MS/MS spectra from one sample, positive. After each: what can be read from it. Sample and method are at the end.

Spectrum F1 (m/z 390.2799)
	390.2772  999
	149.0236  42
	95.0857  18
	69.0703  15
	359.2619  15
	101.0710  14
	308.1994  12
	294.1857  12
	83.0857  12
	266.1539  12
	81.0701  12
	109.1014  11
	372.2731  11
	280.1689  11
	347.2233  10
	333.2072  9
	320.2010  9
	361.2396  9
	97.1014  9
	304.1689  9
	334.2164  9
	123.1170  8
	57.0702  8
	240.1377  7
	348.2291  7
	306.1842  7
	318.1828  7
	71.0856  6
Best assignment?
Neutral losses: C4H8 to 334.2164. Fragments with one fitting formula: 123.1170 C9H15+, 109.1014 C8H13+, 101.0710 C4H9N2O+, 97.1014 C7H13+, 95.0857 C7H11+, 83.0857 C6H11+, 81.0701 C6H9+, 71.0856 C5H11+, 69.0703 C5H9+, 57.0702 C4H9+. Observed at 246 s.

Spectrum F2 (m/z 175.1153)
	175.1154  999 (C9H19OS+ precursor)
	69.0703  446 (C5H9+ (loss of C4H10OS))
	77.0059  245 (C2H5OS+ (loss of C7H14))
	83.0858  200 (C6H11+ (loss of C3H8OS))
	57.0704  111 (C4H9+ (loss of C5H10OS))
	62.9904  102 (CH3OS+ (loss of C8H16))
	55.0548  88 (C4H7+ (loss of C5H12OS))
	151.9382  75
	91.0213  70 (C3H7OS+ (loss of C6H12))
	81.0702  61 (C6H9+ (loss of C3H10OS))
	97.1014  56 (C7H13+ (loss of C2H6OS))
	159.1048  43
	71.0859  38 (C5H11+ (loss of C4H8OS))
	133.1015  35
	119.0859  31
	105.0372  27 (C4H9OS+ (loss of C5H10))
	101.0423  26 (C5H9S+ (loss of C4H10O))
	73.0109  26 (C3H5S+ (loss of C6H14O))
	93.0368  26 (C3H9OS+ (loss of C6H10))
	87.0265  26 (C4H7S+ (loss of C5H12O))
	133.9278  23
	123.1168  23 (C9H15+ (loss of H4OS))
	160.1116  22
	147.1169  22
	92.9005  21
	67.0546  20 (C5H7+ (loss of C4H12OS))
	111.1170  20 (C8H15+ (loss of CH4OS))
	105.0700  18
Best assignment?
C9H19OS+; most likely C9H18OS as [M+H]+. No structure assigned. Confidence 0.77. Observed at 246 s.

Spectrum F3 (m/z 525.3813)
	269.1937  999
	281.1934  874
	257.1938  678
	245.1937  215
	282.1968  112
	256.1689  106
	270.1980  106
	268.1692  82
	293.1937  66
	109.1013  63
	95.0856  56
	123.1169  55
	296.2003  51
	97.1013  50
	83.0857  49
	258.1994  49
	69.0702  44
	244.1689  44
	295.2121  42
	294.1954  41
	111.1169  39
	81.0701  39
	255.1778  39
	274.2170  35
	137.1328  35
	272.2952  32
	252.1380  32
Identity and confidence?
Fragments with one fitting formula: 123.1169 C9H15+, 109.1013 C8H13+, 97.1013 C7H13+, 95.0856 C7H11+. Observed at 247 s.

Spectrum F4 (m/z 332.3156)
	122.0813  999 (C4H12NO3+)
	291.1755  909
	74.0604  485 (C3H8NO+)
	58.0656  302 (C3H8N+)
	57.0704  295 (C4H9+)
	56.0500  274 (C3H6N+)
	71.0859  251 (C5H11+)
	292.1788  155
	85.1013  152 (C6H13+)
	314.1894  138
	118.0863  107 (C5H12NO2+)
	95.0856  103 (C7H11+)
	109.1013  90 (C8H13+)
	86.0602  82 (C4H8NO+)
	81.0701  78 (C6H9+)
	101.0710  58
	284.2950  56 (C18H38NO+ (loss of CH4O2))
	69.0703  56 (C5H9+)
	60.0449  56 (C2H6NO+)
	123.1170  56 (C9H15+)
	276.0532  54
	91.0543  50 (C7H7+)
	121.1015  44 (C9H13+)
	315.2019  44
	314.1535  43
	149.1327  42 (C11H17+ (loss of C8H25NO3))
	107.0856  37
	97.1012  36
What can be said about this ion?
Best ion formula, uncertain: C19H42NO3+. This scan alone may not settle the call. Confidence 0.80. Observed at 248 s.
Possible structures for C19H42NO3 [M]+ (probability): 0.10 CCCCCCCCCCCCCCC[N+](O)(CCO)CCO (in silico); 0.90 other

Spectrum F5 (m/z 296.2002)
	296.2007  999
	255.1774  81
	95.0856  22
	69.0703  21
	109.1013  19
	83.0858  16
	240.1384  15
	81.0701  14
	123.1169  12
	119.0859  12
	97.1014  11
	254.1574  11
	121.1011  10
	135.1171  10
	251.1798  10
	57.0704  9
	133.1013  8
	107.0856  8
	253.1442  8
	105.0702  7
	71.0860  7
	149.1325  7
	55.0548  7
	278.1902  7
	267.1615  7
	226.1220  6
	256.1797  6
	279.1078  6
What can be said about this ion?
Neutral losses: CH3NO to 251.1798, C4H8 to 240.1384. Fragments with one fitting formula: 149.1325 C11H17+, 135.1171 C10H15+, 133.1013 C10H13+, 123.1169 C9H15+, 121.1011 C9H13+, 119.0859 C9H11+, 109.1013 C8H13+, 107.0856 C8H11+, 105.0702 C8H9+, 97.1014 C7H13+, 95.0856 C7H11+, 83.0858 C6H11+, 81.0701 C6H9+, 71.0860 C5H11+, 69.0703 C5H9+, 57.0704 C4H9+, 55.0548 C4H7+. Observed at 249 s.

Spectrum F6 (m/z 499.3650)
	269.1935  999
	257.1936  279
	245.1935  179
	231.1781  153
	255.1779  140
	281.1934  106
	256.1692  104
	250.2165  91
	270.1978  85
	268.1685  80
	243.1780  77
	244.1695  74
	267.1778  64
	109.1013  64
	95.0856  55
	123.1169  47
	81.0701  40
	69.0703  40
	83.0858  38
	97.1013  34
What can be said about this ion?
Fragments with one fitting formula: 109.1013 C8H13+, 95.0856 C7H11+. Observed at 249 s.

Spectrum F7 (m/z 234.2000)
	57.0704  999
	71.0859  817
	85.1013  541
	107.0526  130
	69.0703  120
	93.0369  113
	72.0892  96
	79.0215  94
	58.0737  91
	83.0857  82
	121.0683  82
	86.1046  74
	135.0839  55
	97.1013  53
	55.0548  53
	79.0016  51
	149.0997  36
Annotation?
Formula candidates: C11H28N3S+ (score 0.24, explains 55%). Fragments with one fitting formula: 85.1013 C6H13+, 71.0859 C5H11+, 57.0704 C4H9+. Observed at 249 s.

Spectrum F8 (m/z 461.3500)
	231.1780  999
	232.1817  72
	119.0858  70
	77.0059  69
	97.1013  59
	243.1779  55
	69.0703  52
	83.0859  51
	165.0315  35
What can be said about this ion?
Best ion formula, uncertain: C26H45N4O3+. This scan alone may not settle the call. Some main peaks are unassigned, so the spectrum may be mixed. Observed at 249 s.

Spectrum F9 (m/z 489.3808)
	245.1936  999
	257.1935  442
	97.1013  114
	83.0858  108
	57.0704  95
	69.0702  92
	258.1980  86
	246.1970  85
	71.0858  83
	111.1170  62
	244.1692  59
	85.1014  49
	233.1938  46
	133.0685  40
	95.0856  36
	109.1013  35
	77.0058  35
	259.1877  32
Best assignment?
Possibly a dimer of the ion at 245.1936. Fragments with one fitting formula: 111.1170 C8H15+, 97.1013 C7H13+, 83.0858 C6H11+, 71.0858 C5H11+, 69.0702 C5H9+, 57.0704 C4H9+. Observed at 249 s.

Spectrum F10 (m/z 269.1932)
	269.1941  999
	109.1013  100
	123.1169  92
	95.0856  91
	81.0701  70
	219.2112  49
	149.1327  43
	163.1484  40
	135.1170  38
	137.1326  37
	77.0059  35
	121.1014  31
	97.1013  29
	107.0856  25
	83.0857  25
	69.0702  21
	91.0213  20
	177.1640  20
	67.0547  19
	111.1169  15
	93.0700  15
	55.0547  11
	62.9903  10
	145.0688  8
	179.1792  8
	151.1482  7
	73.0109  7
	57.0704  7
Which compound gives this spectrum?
Formula candidates: C16H29OS+ (score 0.36, explains 100%). Fragments with one fitting formula: 163.1484 C12H19+, 151.1482 C11H19+, 149.1327 C11H17+, 137.1326 C10H17+, 135.1170 C10H15+, 123.1169 C9H15+, 121.1014 C9H13+, 111.1169 C8H15+, 109.1013 C8H13+, 107.0856 C8H11+, 97.1013 C7H13+, 95.0856 C7H11+, 93.0700 C7H9+, 83.0857 C6H11+, 81.0701 C6H9+, 69.0702 C5H9+, 67.0547 C5H7+, 57.0704 C4H9+, 55.0547 C4H7+. Observed at 250 s.

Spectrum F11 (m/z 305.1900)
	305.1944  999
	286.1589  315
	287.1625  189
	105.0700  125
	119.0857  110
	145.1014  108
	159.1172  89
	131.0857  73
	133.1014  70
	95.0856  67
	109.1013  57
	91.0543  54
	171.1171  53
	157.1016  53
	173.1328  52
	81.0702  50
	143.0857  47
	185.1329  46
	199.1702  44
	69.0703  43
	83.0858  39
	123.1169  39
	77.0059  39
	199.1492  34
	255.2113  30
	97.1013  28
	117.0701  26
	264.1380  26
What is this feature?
Fragments with one fitting formula: 173.1328 C13H17+, 171.1171 C13H15+, 159.1172 C12H15+, 157.1016 C12H13+, 145.1014 C11H13+, 143.0857 C11H11+, 133.1014 C10H13+, 131.0857 C10H11+, 123.1169 C9H15+, 119.0857 C9H11+, 117.0701 C9H9+, 109.1013 C8H13+, 105.0700 C8H9+, 97.1013 C7H13+, 95.0856 C7H11+, 91.0543 C7H7+, 83.0858 C6H11+, 81.0702 C6H9+, 69.0703 C5H9+. Possible markers: 91.0543 (benzyl or tropylium). Observed at 250 s.

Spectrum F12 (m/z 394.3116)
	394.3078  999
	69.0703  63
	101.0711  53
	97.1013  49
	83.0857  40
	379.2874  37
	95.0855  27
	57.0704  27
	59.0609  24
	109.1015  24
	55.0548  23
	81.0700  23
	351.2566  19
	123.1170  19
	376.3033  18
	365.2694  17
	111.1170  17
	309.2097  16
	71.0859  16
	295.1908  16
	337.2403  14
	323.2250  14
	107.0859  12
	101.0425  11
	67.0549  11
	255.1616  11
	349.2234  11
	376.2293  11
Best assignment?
Fragments with one fitting formula: 123.1170 C9H15+, 111.1170 C8H15+, 109.1015 C8H13+, 107.0859 C8H11+, 101.0711 C4H9N2O+, 97.1013 C7H13+, 95.0855 C7H11+, 83.0857 C6H11+, 81.0700 C6H9+, 71.0859 C5H11+, 69.0703 C5H9+, 67.0549 C5H7+, 59.0609 C2H7N2+, 57.0704 C4H9+, 55.0548 C4H7+. Observed at 251 s.

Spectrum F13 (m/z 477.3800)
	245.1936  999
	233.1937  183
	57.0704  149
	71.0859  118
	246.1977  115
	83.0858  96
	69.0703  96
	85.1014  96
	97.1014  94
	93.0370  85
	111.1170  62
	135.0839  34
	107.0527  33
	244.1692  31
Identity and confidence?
Fragments with one fitting formula: 111.1170 C8H15+, 97.1014 C7H13+, 85.1014 C6H13+, 83.0858 C6H11+, 71.0859 C5H11+, 69.0703 C5H9+, 57.0704 C4H9+. Observed at 252 s.

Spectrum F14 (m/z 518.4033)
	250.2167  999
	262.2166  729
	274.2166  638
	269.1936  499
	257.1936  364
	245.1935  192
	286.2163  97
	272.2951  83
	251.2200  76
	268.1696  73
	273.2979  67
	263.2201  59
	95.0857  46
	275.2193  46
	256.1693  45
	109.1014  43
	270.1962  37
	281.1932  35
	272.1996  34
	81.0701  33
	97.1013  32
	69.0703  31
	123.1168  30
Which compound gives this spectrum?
Formula candidates: C32H56NO2S+ (score 0.27, explains 84%). Observed at 252 s.

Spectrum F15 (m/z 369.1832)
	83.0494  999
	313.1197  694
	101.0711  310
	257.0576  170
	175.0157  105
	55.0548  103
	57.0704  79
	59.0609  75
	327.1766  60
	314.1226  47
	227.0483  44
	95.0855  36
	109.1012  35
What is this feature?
Neutral losses: C4H8 to 313.1197. Fragments with one fitting formula: 101.0711 C4H9N2O+, 59.0609 C2H7N2+, 57.0704 C4H9+, 55.0548 C4H7+. Observed at 252 s.

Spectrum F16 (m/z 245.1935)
	245.1936  999 (C14H29OS+ precursor)
	69.0703  296 (C5H9+ (loss of C9H20OS))
	83.0857  247 (C6H11+ (loss of C8H18OS))
	97.1013  236 (C7H13+ (loss of C7H16OS))
	57.0704  175 (C4H9+ (loss of C10H20OS))
	71.0859  126 (C5H11+ (loss of C9H18OS))
	111.1170  120 (C8H15+ (loss of C6H14OS))
	77.0058  112 (C2H5OS+ (loss of C12H24))
	55.0548  98 (C4H7+ (loss of C10H22OS))
	85.1013  72 (C6H13+ (loss of C8H16OS))
	91.0213  62 (C3H7OS+ (loss of C11H22))
	62.9904  58 (CH3OS+ (loss of C13H26))
	105.0370  42 (C4H9OS+ (loss of C10H20))
	119.0527  40 (C5H11OS+ (loss of C9H18))
	81.0701  39 (C6H9+ (loss of C8H20OS))
	95.0857  38 (C7H11+ (loss of C7H18OS))
	125.1327  29 (C9H17+ (loss of C5H12OS))
	133.0683  27 (C6H13OS+ (loss of C8H16))
	109.1013  26 (C8H13+ (loss of C6H16OS))
	87.0265  25 (C4H7S+ (loss of C10H22O))
	147.0839  24 (C7H15OS+ (loss of C7H14))
	101.0421  24 (C5H9S+ (loss of C9H20O))
	73.0110  21 (C3H5S+ (loss of C11H24O))
	115.0577  19 (C6H11S+ (loss of C8H18O))
	161.0995  18 (C8H17OS+ (loss of C6H12))
	123.1169  18 (C9H15+ (loss of C5H14OS))
	67.0546  17 (C5H7+ (loss of C9H22OS))
	175.1155  17 (C9H19OS+ (loss of C5H10))
Best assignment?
C14H29OS+; most likely C14H28OS as [M+H]+. No structure assigned. Confidence 0.80. Observed at 253 s.

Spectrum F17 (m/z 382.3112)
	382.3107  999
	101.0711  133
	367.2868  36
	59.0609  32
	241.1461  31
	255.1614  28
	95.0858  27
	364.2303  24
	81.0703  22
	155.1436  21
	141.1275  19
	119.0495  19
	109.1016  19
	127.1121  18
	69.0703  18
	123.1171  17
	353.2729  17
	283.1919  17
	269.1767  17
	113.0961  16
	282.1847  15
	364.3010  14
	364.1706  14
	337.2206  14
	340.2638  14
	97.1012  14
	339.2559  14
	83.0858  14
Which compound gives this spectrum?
Neutral losses: H2O to 364.3010, C3H6 to 340.2638. Fragments with one fitting formula: 155.1436 C10H19O+, 123.1171 C9H15+, 109.1016 C8H13+, 101.0711 C4H9N2O+, 97.1012 C7H13+, 95.0858 C7H11+, 83.0858 C6H11+, 81.0703 C6H9+, 69.0703 C5H9+, 59.0609 C2H7N2+. Observed at 253 s.

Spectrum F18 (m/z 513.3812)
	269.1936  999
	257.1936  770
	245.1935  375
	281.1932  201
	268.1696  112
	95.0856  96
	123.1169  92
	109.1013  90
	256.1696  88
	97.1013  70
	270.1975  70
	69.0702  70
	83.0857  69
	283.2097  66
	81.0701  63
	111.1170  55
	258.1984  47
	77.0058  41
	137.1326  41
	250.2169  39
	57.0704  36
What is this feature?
Possibly a dimer of the ion at 257.1936. Fragments with one fitting formula: 123.1169 C9H15+, 111.1170 C8H15+, 109.1013 C8H13+, 97.1013 C7H13+, 95.0856 C7H11+, 83.0857 C6H11+, 81.0701 C6H9+, 69.0702 C5H9+. Observed at 253 s.

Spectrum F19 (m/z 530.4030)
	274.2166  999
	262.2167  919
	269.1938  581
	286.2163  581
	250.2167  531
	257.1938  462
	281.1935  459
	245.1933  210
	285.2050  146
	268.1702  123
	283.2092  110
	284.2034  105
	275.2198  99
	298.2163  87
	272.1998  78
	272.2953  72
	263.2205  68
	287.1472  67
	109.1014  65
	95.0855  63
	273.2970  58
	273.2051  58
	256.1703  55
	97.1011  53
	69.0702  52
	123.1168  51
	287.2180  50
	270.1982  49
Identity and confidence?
Formula candidates: C33H56NO2S+ (score 0.63, explains 90%). Top candidate: [M+H]+ of C33H55NO2S. Under C33H56NO2S+: main product ions: 298.2163 C20H28NO+, 287.1472 C18H23OS+, 286.2163 C19H28NO+, 284.2034 C16H30NOS+, 283.2092 C17H31OS+, 281.1935 C17H29OS+, 274.2166 C18H28NO+, 272.2953 C17H38NO+, 272.1998 C18H26NO+, 269.1938 C16H29OS+, 268.1702 C18H22NO+, 262.2167 C17H28NO+, 257.1938 C15H29OS+, 256.1703 C17H22NO+, 250.2167 C16H28NO+, 245.1933 C14H29OS+, 123.1168 C9H15+, 109.1014 C8H13+, 97.1011 C7H13+, 95.0855 C7H11+, 69.0702 C5H9+. Observed at 253 s.

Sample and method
Source given for the study: environmental samples
Acquired on: Q Exactive
Study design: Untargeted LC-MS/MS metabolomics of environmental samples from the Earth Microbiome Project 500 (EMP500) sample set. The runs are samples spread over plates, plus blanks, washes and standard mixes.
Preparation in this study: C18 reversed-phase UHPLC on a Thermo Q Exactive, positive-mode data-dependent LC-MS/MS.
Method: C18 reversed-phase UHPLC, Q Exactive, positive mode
Study: EMP 500 Metabolomics
